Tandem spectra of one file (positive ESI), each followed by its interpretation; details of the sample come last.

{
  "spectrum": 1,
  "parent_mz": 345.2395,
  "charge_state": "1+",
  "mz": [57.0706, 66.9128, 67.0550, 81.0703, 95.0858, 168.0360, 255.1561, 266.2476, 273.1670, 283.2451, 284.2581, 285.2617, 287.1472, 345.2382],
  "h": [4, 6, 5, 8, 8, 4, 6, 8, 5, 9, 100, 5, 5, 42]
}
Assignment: Small ions: 95.0858 C7H11+, 81.0703 C6H9+. Formula: undetermined. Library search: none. Eluted at 19.9 min.

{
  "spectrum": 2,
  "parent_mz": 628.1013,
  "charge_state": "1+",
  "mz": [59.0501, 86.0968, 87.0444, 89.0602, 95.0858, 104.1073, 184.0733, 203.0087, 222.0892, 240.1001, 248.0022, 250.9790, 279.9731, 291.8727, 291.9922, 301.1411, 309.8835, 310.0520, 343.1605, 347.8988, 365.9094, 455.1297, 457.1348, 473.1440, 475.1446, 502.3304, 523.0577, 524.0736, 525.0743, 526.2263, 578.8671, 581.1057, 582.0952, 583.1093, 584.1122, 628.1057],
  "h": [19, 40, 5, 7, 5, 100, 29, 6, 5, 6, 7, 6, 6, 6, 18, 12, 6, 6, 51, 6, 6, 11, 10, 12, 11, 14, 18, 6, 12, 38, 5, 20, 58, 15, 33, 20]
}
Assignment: Neutral losses: CO2 to 584.1122. Small ions: 104.1073 C5H14NO+, 95.0858 C7H11+, 89.0602 C4H9O2+, 86.0968 C5H12N+. Formula: undetermined. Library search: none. Eluted at 19.9 min.

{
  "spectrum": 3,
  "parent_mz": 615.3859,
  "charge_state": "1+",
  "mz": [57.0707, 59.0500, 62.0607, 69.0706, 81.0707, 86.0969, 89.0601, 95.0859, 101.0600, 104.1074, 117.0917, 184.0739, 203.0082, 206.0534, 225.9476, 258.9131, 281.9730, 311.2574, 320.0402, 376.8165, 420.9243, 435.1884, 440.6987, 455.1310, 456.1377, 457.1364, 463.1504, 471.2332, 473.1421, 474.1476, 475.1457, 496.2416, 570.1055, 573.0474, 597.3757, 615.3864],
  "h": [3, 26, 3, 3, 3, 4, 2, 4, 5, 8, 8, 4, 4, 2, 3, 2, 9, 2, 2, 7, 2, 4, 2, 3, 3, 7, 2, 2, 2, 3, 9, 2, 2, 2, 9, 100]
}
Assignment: Neutral losses: H2O to 597.3757. Small ions: 117.0917 C6H13O2+, 104.1074 C5H14NO+, 101.0600 C5H9O2+, 95.0859 C7H11+, 89.0601 C4H9O2+, 86.0969 C5H12N+, 81.0707 C6H9+, 69.0706 C5H9+, 62.0607 C2H8NO+, 57.0707 C4H9+. Formula: undetermined. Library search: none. Eluted at 19.9 min.

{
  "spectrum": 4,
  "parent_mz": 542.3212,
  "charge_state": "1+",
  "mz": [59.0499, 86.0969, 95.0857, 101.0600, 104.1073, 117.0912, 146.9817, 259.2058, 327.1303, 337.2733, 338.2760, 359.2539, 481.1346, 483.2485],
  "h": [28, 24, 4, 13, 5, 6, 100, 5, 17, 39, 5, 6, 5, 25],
  "assignment": ["C3H7O+", "C5H12N+", "C7H11+", "C5H9O2+", "C5H14NO+", "C6H13O2+", "C2H5NaO4P+", "C18H27O+", "", "", "", "", "", "C23H41NaO7P+ (C3H9N lost)"]
}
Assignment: C26H50NNaO7P+; most likely C26H50NO7P as [M+Na]+. No structure assigned. Eluted at 19.9 min.

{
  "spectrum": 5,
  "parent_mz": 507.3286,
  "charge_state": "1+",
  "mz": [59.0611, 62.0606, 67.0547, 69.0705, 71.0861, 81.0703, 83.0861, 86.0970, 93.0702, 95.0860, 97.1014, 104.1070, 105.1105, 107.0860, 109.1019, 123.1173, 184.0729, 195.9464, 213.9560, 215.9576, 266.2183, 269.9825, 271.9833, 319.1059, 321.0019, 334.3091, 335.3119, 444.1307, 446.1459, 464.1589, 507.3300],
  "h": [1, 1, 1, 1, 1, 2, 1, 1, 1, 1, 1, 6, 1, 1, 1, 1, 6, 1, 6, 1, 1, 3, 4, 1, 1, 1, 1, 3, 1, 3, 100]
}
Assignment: Small ions: 123.1173 C9H15+, 109.1019 C8H13+, 107.0860 C8H11+, 104.1070 C5H14NO+, 97.1014 C7H13+, 95.0860 C7H11+, 93.0702 C7H9+, 86.0970 C5H12N+, 83.0861 C6H11+, 81.0703 C6H9+, 71.0861 C5H11+, 69.0705 C5H9+, 67.0547 C5H7+, 62.0606 C2H8NO+, 59.0611 C2H7N2+. Formula: undetermined. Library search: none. Eluted at 19.9 min.

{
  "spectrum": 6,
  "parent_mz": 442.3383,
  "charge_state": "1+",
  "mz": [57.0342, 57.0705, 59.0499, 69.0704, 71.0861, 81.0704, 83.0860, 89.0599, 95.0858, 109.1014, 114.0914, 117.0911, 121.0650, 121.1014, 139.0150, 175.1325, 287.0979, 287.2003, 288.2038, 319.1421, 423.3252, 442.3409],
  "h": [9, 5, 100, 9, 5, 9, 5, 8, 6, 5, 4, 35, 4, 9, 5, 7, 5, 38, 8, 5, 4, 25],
  "assignment": ["C3H5O+", "C4H9+", "C3H7O+", "C5H9+", "C5H11+", "C6H9+", "C6H11+", "C4H9O2+", "C7H11+", "C8H13+", "", "C6H13O2+", "C8H9O+", "C9H13+", "", "C9H19O3+", "", "", "", "", "", "C21H48NO8+ precursor"]
}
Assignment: [M+NH4]+ of C21H44O8; probably PPG (7), CC(O)COC(C)COC(C)COC(C)COC(C)COC(C)COC(C)CO or a near isomer. Eluted at 20.0 min.
Structure candidates for C21H44O8 [M+NH4]+, most likely first: PPG (7), CC(O)COC(C)COC(C)COC(C)COC(C)COC(C)COC(C)CO, p=0.31; CC(O)COCC(C)OCC(C)OCC(C)OCC(C)OCC(C)OCC(C)O, p=0.06; none of these, p=0.63

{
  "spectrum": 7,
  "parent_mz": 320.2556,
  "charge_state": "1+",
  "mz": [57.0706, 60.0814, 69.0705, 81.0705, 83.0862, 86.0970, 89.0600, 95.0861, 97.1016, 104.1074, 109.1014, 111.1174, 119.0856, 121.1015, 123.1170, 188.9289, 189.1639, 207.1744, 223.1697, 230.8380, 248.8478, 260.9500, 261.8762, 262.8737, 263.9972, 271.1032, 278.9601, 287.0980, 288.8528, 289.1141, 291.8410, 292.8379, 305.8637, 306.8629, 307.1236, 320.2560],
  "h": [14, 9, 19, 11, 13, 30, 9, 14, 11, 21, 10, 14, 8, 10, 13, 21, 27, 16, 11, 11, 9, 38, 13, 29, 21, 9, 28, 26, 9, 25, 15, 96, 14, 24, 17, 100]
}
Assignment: Small ions: 123.1170 C9H15+, 119.0856 C9H11+, 111.1174 C8H15+, 109.1014 C8H13+, 104.1074 C5H14NO+, 97.1016 C7H13+, 95.0861 C7H11+, 89.0600 C4H9O2+, 86.0970 C5H12N+, 83.0862 C6H11+, 81.0705 C6H9+, 69.0705 C5H9+, 60.0814 C3H10N+, 57.0706 C4H9+. Formula: undetermined. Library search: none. Eluted at 20.0 min.

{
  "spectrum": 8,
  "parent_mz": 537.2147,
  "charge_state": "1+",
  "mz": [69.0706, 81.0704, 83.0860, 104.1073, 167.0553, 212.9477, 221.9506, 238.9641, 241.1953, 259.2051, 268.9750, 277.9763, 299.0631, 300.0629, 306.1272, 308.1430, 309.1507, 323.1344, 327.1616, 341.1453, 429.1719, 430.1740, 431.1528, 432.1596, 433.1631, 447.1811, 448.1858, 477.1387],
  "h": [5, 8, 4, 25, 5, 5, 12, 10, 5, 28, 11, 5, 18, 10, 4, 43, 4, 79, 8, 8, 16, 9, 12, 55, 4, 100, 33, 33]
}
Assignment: Small ions: 104.1073 C5H14NO+, 81.0704 C6H9+. Formula: undetermined. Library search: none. Eluted at 20.0 min.

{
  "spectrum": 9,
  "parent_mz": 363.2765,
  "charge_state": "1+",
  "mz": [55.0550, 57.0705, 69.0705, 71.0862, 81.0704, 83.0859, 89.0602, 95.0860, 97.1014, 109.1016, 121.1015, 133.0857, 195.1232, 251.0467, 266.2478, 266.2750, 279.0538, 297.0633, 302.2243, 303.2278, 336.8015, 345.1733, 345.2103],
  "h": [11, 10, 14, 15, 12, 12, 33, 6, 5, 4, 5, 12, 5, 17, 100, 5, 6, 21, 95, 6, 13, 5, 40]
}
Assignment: Small ions: 121.1015 C9H13+, 97.1014 C7H13+, 95.0860 C7H11+, 89.0602 C4H9O2+, 83.0859 C6H11+, 81.0704 C6H9+, 71.0862 C5H11+, 69.0705 C5H9+, 57.0705 C4H9+, 55.0550 C4H7+. Formula: undetermined. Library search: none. Eluted at 20.0 min.

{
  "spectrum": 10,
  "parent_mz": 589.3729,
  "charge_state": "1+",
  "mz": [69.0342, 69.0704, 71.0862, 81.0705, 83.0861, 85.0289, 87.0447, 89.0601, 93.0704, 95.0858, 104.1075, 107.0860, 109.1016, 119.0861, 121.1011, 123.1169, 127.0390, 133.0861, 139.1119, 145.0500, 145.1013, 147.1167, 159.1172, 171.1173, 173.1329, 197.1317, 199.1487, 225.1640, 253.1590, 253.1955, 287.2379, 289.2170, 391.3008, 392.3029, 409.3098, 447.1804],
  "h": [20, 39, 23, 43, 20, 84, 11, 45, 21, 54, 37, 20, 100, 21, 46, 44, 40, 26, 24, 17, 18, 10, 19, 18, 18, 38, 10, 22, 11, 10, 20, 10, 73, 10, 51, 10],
  "assignment": ["C4H5O+", "C5H9+", "C5H11+", "C6H9+", "C6H11+", "C4H5O2+", "C4H7O2+", "", "C7H9+", "C7H11+", "", "C8H11+", "C8H13+", "C9H11+", "C9H13+", "C9H15+", "C6H7O3+", "", "C9H15O+", "C6H9O4+", "C11H13+", "C11H15+", "C12H15+", "C13H15+", "C13H17+", "", "C15H19+", "C17H21+", "C18H21O+", "C19H25+", "C20H31O+", "C19H29O2+", "C28H39O+", "", "C28H41O2+", ""]
}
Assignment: C34H53O8+; most likely C34H52O8 as [M+H]+. No structure assigned. Eluted at 20.1 min.

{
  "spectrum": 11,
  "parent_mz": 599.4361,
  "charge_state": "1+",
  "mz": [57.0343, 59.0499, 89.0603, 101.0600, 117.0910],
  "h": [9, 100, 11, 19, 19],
  "assignment": ["C3H5O+", "C3H7O+", "C4H9O2+", "C5H9O2+", "C6H13O2+"]
}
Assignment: Tentatively CC(O)COC(C)COC(C)COC(C)COC(C)COCC(C)OCC(C)OCC(C)OCC(C)OCC(C)O or a related isomer (C30H62O11, [M+H]+). Class: Organooxygen compounds. Eluted at 20.1 min.
Structure candidates for C30H62O11 [M+H]+, most likely first: PPG (10), CC(O)COC(C)COC(C)COC(C)COC(C)COC(C)COC(C)COC(C)COC(C)COC(C)CO, p=0.30; CC(O)COC(C)COC(C)COC(C)COC(C)COCC(C)OCC(C)OCC(C)OCC(C)OCC(C)O, p=0.13; none of these, p=0.57

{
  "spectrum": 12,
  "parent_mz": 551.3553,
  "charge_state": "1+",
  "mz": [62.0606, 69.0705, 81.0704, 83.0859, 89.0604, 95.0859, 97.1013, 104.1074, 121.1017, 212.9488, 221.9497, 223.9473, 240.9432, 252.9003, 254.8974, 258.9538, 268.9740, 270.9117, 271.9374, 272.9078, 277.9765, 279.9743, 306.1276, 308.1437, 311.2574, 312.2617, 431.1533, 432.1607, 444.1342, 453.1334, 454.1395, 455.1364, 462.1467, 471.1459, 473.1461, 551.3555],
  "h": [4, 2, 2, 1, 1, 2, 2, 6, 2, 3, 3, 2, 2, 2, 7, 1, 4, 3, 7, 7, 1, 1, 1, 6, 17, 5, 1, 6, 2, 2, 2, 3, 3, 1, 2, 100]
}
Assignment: Ion formula C29H52NaO8+; adduct and structure open. This ion alone may not settle the call. Eluted at 20.1 min.

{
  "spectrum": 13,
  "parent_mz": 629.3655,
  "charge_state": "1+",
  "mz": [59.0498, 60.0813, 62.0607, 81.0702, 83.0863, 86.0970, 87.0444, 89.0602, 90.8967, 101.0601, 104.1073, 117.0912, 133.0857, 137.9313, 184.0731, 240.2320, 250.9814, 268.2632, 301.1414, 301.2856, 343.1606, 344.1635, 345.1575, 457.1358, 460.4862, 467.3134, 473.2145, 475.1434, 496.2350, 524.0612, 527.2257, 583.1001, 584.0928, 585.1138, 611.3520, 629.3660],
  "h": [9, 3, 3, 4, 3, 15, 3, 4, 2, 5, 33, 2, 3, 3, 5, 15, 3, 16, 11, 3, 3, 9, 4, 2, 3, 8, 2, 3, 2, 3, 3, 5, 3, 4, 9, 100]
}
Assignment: Neutral losses: C6H10O5 to 467.3134. Small ions: 117.0912 C6H13O2+, 104.1073 C5H14NO+, 101.0601 C5H9O2+, 89.0602 C4H9O2+, 87.0444 C4H7O2+, 86.0970 C5H12N+, 83.0863 C6H11+, 81.0702 C6H9+, 62.0607 C2H8NO+, 60.0813 C3H10N+, 59.0498 C3H7O+. Ranked ion formulas (unconfirmed): C31H53N2O11+ (score 0.32, explains 77%). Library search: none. Eluted at 20.1 min.

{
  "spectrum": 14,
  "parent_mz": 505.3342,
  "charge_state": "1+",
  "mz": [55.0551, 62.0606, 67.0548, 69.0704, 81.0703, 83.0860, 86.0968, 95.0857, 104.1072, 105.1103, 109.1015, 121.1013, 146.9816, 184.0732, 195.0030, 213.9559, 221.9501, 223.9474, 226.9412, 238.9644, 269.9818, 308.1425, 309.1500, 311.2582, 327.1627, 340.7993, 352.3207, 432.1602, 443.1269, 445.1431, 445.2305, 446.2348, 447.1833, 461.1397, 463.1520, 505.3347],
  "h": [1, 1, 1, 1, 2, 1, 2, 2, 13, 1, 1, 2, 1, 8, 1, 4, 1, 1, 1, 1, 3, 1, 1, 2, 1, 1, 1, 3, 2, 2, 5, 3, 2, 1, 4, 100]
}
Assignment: Small ions: 121.1013 C9H13+, 104.1072 C5H14NO+, 95.0857 C7H11+, 86.0968 C5H12N+, 81.0703 C6H9+, 69.0704 C5H9+, 67.0548 C5H7+, 62.0606 C2H8NO+. Formula: undetermined. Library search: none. Eluted at 20.1 min.

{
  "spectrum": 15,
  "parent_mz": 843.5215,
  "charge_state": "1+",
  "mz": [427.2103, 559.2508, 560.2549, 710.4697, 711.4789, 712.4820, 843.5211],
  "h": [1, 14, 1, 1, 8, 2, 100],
  "assignment": ["C23H32NaO6+", "C28H40NaO10+", "", "", "", "", "C46H76NaO12+ precursor"]
}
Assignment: Ion formula probably C46H76NaO12+. This scan alone may not settle the call. Eluted at 20.2 min.

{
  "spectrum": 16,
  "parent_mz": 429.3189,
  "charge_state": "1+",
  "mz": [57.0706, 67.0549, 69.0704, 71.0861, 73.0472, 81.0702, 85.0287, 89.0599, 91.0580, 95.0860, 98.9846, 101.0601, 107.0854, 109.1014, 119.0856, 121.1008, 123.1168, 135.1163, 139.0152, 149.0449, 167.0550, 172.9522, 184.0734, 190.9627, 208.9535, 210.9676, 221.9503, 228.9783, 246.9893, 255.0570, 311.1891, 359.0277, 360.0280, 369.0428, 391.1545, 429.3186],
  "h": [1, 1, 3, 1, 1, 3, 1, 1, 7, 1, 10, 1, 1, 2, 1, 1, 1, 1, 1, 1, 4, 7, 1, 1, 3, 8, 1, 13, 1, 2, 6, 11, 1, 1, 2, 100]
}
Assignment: Small ions: 149.0449 C5H9O5+, 123.1168 C9H15+, 121.1008 C9H13+, 119.0856 C9H11+, 109.1014 C8H13+, 107.0854 C8H11+, 101.0601 C5H9O2+, 95.0860 C7H11+, 89.0599 C4H9O2+, 85.0287 C4H5O2+, 81.0702 C6H9+, 71.0861 C5H11+, 69.0704 C5H9+, 67.0549 C5H7+, 57.0706 C4H9+. Formula: undetermined. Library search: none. Eluted at 20.2 min.

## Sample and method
Sample origin: Bathymodiolus azoricus
Instrument: Q Exactive
Study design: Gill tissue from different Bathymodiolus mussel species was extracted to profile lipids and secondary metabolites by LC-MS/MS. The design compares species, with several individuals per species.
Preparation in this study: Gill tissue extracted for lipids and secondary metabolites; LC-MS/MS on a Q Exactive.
Material: gill tissue
Data set: Bathymodiolus comp
Repository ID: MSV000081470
